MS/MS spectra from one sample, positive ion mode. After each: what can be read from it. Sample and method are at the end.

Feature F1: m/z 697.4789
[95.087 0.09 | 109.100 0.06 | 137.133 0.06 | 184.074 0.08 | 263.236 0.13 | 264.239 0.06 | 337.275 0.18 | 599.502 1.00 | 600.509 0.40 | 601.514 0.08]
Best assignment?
Likely the lipid PA 34:1 (C37H71O8P, [M+Na]+). Another ion of the same compound would help confirm this. Retention 10.1 min.
Peak assignments: 599.502: C37H68NaO4+ loss of H3PO4 | 337.275: C21H37O3+ | 263.236: C16H32NaO+ | 137.133: C10H17+

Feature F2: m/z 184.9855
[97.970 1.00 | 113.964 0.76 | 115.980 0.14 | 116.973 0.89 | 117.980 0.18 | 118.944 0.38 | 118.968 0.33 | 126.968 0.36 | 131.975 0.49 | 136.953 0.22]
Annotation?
Reads as inorganic or metal-containing ion. Retention 13.3 min.

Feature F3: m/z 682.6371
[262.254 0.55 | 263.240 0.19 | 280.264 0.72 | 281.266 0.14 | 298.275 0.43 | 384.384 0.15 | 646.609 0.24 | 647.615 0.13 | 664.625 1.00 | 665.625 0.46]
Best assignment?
Ion C42H84NO5+, likely [M+H]+ of C42H83NO5; structure open. This scan alone may not settle the call. Retention 10.0 min.
Peak assignments: 664.625: C42H82NO4+ loss of H2O | 384.384: C24H50NO2+ | 298.275: C18H36NO2+ | 280.264: C18H34NO+ | 262.254: C18H32N+

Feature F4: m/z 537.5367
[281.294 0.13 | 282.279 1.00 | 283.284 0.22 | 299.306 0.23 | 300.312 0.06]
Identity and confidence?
Tentatively N-[2-(hexadecanoylamino)ethyl]hexadecanamide, CCCCCCCCCCCCCCCC(=O)NCCNC(=O)CCCCCCCCCCCCCCC or a related isomer (C34H68N2O2, [M+H]+). Class: Fatty Acyls. Retention 12.0 min.
Possible structures for C34H68N2O2 [M+H]+ (probability): N-[2-(hexadecanoylamino)ethyl]hexadecanamide, CCCCCCCCCCCCCCCC(=O)NCCNC(=O)CCCCCCCCCCCCCCC, p=0.68 | not listed, p=0.32
Peak assignments: 299.306: C18H39N2O+ | 282.279: C18H36NO+

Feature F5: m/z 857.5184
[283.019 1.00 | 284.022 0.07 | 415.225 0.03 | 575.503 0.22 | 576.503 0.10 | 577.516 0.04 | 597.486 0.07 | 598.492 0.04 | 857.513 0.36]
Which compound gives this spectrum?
The ion is C43H79NaO13P+. Retention 10.6 min.

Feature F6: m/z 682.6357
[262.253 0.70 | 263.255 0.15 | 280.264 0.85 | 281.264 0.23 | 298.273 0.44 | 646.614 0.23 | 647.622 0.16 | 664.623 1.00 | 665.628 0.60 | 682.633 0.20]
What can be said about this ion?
The ion is C42H84NO5+. Retention 10.1 min.

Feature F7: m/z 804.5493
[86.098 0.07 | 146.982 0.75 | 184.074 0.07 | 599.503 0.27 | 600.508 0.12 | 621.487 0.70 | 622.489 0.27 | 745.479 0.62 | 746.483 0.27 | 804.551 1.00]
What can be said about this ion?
A weak lead: PC 36:4, C44H80NO8P, [M+Na]+. Retention 9.4 min.
Peak assignments: 804.551: precursor | 745.479: C41H71NaO8P+ loss of C3H9N | 146.982: C2H5NaO4P+ | 86.098: C5H12N+

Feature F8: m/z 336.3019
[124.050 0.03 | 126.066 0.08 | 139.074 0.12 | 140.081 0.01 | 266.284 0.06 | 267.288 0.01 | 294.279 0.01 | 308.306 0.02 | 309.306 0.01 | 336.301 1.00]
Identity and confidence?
Ion C20H38N3O+, likely [M+H]+ of C20H37N3O; structure open. Retention 7.7 min.
Peak assignments: 336.301: precursor | 308.306: C19H38N3+ loss of CO | 266.284: C18H36N+ loss of C2H2N2O | 139.074: C6H9N3O+• | 126.066: C5H8N3O+ | 124.050: C5H6N3O+

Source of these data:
Source given for the study: food fermentation metagenome
MS platform: maXis
Preparation in this study: Standard ethanol extraction; C18 reversed-phase UHPLC, Bruker maXis Impact, positive polarity data-dependent LC-MS/MS.
Run details: material: Salami_NFS; food description: uncured dry salami; method: maXis Impact, C18 RP-UHPLC, positive mode LC-MS/MS; extract: ethanol
Project: GFOP - Food - Plate4 fermented
